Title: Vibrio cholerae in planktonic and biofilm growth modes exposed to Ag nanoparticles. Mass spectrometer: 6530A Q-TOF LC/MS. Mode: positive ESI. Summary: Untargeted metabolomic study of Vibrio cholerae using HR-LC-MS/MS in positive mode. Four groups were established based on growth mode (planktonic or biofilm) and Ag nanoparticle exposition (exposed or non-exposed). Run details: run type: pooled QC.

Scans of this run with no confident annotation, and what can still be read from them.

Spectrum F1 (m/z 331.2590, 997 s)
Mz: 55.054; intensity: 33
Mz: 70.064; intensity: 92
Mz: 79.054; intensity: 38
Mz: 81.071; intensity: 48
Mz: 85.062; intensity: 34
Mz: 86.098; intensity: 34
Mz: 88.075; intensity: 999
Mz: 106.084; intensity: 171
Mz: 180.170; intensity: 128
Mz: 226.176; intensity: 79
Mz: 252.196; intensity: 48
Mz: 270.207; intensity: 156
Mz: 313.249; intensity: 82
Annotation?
Ion C17H35N2O4+, likely [M+H]+ of C17H34N2O4; structure open. Estimated probability 0.84.
Assigned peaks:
313.249: C17H33N2O3+
270.207: C15H28NO3+
252.196: C15H26NO2+
88.075: C4H10NO+
70.064: C4H8N+

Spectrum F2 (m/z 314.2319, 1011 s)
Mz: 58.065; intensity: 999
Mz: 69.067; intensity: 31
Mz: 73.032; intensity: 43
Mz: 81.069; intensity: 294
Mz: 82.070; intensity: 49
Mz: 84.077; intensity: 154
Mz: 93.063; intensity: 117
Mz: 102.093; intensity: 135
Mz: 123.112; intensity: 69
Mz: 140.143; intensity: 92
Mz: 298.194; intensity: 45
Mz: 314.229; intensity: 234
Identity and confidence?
Candidate ion formulas, none certain: C17H32NO4+ (46% of fragment height). Fragments with one fitting formula: 140.143 C9H18N+, 81.069 C6H9+, 58.065 C3H8N+.

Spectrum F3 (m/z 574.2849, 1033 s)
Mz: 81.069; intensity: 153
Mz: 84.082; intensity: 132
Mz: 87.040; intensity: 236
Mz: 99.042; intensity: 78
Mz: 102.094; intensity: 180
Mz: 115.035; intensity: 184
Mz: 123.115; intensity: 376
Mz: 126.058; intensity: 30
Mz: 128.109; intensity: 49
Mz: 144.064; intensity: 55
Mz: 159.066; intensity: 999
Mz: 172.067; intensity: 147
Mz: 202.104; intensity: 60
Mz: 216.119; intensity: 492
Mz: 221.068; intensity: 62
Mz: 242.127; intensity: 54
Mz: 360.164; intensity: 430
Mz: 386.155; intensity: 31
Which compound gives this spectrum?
Best ion formula, uncertain: C27H44NO12+. A better scan would help confirm this. Some main peaks are unassigned, so the spectrum may be mixed.

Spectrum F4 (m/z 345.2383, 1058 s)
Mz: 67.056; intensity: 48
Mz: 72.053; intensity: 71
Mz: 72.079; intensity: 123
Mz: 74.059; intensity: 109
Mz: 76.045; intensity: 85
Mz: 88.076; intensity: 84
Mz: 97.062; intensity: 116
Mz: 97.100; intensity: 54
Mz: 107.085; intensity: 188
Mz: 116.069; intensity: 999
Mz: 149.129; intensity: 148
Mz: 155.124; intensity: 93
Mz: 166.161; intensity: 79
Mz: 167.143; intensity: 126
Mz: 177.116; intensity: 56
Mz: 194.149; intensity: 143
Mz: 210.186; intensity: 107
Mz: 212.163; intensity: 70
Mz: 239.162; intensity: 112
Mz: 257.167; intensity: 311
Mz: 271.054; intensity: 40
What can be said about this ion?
Ion C17H33N2O5+, likely [M+H]+ of C17H32N2O5; structure open. Estimated probability 0.72.
Assigned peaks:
239.162: C14H23O3+
212.163: C12H22NO2+
210.186: C13H24NO+
167.143: C11H19O+
116.069: C5H10NO2+
107.085: C8H11+
97.100: C7H13+
88.076: C4H10NO+
74.059: C3H8NO+

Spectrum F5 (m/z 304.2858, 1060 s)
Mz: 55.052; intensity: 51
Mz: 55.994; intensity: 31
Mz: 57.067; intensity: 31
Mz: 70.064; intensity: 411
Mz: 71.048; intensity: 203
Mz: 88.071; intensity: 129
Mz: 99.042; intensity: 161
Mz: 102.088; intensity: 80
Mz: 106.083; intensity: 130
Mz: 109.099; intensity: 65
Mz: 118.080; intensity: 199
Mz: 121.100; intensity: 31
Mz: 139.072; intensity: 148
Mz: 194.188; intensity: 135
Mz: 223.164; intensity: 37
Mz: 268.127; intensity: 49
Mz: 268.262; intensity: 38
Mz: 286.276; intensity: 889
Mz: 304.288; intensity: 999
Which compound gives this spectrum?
Candidate ion formulas, none certain: C17H38NO3+ (38% of fragment height). The first would be C17H37NO3 as [M+H]+. Under C17H38NO3+: assigned ions: 286.276 C17H36NO2+, 268.262 C17H34NO+, 71.048 C4H7O+, 70.064 C4H8N+.

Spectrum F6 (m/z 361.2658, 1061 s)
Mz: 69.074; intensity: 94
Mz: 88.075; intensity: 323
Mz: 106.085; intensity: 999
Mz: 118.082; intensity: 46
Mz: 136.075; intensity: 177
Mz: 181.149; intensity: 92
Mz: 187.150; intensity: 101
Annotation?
Fragments with one fitting formula: 106.085 C4H12NO2+, 88.075 C4H10NO+.

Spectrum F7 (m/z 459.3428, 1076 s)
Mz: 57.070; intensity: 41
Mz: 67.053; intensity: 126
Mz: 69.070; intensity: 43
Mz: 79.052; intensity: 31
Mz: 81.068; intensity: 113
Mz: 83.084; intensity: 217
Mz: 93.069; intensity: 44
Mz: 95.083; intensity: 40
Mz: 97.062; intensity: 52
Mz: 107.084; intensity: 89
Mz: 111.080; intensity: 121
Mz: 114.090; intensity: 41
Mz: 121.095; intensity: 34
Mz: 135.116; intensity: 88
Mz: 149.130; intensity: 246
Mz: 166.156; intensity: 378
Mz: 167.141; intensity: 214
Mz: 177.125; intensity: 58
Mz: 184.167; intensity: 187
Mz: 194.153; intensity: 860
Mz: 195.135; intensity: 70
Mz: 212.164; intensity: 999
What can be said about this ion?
Best ion formula, uncertain: C24H47N2O6+. Estimated probability 0.89.
Assigned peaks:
212.164: C12H22NO2+
194.153: C12H20NO+
135.116: C10H15+
111.080: C7H11O+
93.069: C7H9+
83.084: C6H11+
69.070: C5H9+
67.053: C5H7+
57.070: C4H9+

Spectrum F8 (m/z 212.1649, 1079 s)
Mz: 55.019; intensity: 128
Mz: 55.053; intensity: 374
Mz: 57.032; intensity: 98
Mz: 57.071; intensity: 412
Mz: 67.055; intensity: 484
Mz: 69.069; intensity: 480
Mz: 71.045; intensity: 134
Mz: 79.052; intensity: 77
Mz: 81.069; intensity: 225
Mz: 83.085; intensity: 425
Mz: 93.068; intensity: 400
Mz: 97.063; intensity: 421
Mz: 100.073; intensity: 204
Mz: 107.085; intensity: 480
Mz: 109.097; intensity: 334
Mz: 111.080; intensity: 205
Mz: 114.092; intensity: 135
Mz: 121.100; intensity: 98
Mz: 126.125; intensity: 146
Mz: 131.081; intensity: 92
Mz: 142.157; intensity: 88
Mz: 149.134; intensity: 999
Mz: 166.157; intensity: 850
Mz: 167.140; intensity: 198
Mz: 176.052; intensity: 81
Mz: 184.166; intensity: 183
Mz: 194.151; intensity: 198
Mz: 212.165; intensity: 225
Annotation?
The ion is C12H22NO2+. A better scan would help confirm this.

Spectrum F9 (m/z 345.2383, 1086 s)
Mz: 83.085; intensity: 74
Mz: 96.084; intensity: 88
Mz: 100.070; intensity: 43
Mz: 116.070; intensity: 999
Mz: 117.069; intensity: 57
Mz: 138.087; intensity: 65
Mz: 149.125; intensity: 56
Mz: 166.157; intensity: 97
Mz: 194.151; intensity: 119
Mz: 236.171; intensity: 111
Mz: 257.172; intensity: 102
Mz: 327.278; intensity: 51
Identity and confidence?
Best ion formula, uncertain: C17H33N2O5+. A better scan would help confirm this. Estimated probability 0.84.
Assigned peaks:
117.069: C9H9+
116.070: C5H10NO2+
83.085: C6H11+

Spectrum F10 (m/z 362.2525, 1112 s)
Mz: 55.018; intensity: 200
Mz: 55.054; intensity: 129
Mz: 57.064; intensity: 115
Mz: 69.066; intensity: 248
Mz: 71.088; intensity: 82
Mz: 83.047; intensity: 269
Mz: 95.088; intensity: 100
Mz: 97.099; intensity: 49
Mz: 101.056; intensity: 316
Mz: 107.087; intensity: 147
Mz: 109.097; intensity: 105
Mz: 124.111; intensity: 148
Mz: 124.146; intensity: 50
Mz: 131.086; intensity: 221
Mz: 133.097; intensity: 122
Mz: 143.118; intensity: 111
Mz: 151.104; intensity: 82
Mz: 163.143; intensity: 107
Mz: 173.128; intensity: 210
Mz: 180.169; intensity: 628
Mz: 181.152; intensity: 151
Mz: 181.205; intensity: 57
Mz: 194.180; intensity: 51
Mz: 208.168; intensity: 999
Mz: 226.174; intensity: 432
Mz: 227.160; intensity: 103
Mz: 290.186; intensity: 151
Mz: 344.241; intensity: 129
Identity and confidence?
Best ion formula, uncertain: C18H36NO6+. A better scan would help confirm this. Some main peaks are unassigned, so the spectrum may be mixed.

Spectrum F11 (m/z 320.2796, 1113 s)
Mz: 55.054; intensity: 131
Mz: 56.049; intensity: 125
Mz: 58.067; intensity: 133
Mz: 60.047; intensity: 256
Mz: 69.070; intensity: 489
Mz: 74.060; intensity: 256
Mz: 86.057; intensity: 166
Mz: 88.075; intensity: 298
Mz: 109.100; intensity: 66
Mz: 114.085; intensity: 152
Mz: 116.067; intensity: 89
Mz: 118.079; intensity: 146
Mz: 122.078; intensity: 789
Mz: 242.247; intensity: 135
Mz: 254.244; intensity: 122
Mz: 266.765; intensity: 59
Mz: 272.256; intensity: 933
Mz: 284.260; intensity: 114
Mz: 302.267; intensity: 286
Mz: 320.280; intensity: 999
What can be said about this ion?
Best ion formula, uncertain: C17H38NO4+. A better scan would help confirm this. Estimated probability 0.90.
Assigned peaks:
320.280: precursor
302.267: C17H36NO3+
272.256: C16H34NO2+
242.247: C15H32NO+
109.100: C8H13+
88.075: C4H10NO+
74.060: C3H8NO+
69.070: C5H9+
56.049: C3H6N+
55.054: C4H7+

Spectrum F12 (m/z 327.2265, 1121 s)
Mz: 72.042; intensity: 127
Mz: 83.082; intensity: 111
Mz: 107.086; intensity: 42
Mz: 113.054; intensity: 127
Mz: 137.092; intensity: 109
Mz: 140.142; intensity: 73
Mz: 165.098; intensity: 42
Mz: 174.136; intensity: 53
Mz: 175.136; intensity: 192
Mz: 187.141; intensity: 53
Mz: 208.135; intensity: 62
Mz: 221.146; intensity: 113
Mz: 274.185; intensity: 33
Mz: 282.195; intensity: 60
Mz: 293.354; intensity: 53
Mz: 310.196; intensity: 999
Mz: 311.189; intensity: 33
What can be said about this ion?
Best ion formula, uncertain: C17H31N2O4+. A better scan would help confirm this.

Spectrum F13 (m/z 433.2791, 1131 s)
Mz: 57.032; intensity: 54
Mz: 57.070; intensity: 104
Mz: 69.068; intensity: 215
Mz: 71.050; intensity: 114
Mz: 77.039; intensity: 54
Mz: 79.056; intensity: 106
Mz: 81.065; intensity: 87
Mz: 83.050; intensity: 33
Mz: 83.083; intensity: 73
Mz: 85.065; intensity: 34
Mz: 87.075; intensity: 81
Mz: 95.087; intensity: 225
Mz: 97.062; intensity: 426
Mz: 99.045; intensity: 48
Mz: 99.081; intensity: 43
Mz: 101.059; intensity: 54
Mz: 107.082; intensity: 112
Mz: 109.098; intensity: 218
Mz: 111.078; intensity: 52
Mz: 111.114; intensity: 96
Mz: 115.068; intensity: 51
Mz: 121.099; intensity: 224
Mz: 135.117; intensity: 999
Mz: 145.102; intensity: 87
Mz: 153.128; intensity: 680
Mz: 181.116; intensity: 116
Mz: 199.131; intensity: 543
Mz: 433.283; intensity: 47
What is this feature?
Best ion formula, uncertain: C22H41O8+. Another ion of the same compound would help confirm this. Estimated probability 0.73.
Assigned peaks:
433.283: precursor
199.131: C11H19O3+
153.128: C10H17O+
145.102: C11H13+
135.117: C10H15+
101.059: C5H9O2+
99.081: C6H11O+
99.045: C5H7O2+
77.039: C6H5+
71.050: C4H7O+
69.068: C5H9+
57.070: C4H9+
57.032: C3H5O+

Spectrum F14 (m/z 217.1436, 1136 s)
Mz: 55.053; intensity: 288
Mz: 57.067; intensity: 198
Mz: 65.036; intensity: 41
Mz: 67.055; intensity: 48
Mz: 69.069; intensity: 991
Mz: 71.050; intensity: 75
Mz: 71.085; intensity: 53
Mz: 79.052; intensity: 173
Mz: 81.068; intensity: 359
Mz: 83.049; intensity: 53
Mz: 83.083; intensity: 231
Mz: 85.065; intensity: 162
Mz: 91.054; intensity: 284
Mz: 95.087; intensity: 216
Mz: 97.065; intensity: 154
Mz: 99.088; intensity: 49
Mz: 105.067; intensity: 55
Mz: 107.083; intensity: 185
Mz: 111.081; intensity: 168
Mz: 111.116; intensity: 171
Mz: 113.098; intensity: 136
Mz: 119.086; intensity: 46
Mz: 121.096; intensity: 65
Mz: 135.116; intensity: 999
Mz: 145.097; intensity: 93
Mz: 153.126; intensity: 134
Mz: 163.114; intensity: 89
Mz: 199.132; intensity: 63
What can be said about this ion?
Likely Undecanedioic acid, O=C(O)CCCCCCCCCC(=O)O (C11H20O4, [M+H]+). Estimated probability 0.83.
Assigned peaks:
199.132: C11H19O3+
135.116: C10H15+
119.086: C9H11+
111.116: C8H15+
111.081: C7H11O+
97.065: C6H9O+
91.054: C7H7+
85.065: C5H9O+
83.049: C5H7O+
71.085: C5H11+
71.050: C4H7O+
69.069: C5H9+
67.055: C5H7+
55.053: C4H7+
Chance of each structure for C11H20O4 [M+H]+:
Undecanedioic acid, O=C(O)CCCCCCCCCC(=O)O (0.83)
other (0.17)

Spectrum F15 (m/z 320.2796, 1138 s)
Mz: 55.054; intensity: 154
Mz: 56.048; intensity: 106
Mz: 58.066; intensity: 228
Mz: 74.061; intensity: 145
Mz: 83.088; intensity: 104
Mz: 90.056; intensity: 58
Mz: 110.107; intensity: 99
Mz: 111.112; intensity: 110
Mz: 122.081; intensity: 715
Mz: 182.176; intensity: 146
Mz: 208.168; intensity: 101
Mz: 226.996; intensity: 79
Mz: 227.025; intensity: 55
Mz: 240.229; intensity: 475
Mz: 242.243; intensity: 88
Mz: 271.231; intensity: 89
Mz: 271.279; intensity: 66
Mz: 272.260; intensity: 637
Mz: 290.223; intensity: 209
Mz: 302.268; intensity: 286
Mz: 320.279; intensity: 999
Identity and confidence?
Losses from the precursor: H2O to 302.268. Fragments with one fitting formula: 122.081 C4H12NO3+, 90.056 C3H8NO2+, 74.061 C3H8NO+, 58.066 C3H8N+, 56.048 C3H6N+, 55.054 C4H7+.

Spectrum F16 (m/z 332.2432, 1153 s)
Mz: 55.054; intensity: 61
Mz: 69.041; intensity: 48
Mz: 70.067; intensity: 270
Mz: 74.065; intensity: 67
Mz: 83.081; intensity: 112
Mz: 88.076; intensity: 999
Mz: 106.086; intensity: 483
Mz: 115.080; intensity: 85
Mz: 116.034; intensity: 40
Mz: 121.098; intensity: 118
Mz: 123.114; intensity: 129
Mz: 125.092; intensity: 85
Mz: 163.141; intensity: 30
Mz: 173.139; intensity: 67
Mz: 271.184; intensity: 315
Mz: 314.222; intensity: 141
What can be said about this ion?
Fragments with one fitting formula: 106.086 C4H12NO2+, 88.076 C4H10NO+, 55.054 C4H7+.

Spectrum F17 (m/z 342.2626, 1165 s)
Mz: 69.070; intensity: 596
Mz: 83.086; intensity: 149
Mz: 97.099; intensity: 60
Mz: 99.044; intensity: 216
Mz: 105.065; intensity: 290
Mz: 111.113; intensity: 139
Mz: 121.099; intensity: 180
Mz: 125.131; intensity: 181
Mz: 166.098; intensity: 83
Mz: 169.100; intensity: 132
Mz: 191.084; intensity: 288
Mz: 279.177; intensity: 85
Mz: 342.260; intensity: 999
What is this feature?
Best ion formula, uncertain: C19H36NO4+. A better scan would help confirm this. Estimated probability 0.57.
Assigned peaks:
342.260: precursor
169.100: C13H13+
125.131: C9H17+
99.044: C5H7O2+
83.086: C6H11+
69.070: C5H9+

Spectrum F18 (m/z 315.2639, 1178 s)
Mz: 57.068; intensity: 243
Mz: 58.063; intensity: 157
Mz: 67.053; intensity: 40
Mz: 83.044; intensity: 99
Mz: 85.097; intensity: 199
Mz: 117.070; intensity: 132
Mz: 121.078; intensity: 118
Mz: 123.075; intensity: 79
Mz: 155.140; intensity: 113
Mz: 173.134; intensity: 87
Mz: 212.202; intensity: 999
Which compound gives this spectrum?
The ion is C17H35N2O3+. A better scan would help confirm this.

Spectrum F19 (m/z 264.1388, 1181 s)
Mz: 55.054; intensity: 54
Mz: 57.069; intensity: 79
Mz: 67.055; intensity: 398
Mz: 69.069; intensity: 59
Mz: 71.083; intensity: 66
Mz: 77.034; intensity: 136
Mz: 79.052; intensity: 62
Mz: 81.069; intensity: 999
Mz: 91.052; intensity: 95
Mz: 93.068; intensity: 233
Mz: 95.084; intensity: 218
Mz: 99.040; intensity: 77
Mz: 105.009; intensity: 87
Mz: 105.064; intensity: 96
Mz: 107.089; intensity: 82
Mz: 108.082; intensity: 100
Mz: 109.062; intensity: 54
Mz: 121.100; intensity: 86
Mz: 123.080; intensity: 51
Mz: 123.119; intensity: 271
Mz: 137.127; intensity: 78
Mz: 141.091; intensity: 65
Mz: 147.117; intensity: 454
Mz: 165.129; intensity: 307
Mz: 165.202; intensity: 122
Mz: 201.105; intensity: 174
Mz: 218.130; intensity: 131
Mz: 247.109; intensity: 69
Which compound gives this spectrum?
Candidate ion formulas, none certain: C18H18NO+ (39% of fragment height). Under C18H18NO+: fragments: 123.080 C8H11O+, 121.100 C9H13+, 95.084 C7H11+, 81.069 C6H9+, 69.069 C5H9+, 67.055 C5H7+, 57.069 C4H9+, 55.054 C4H7+.
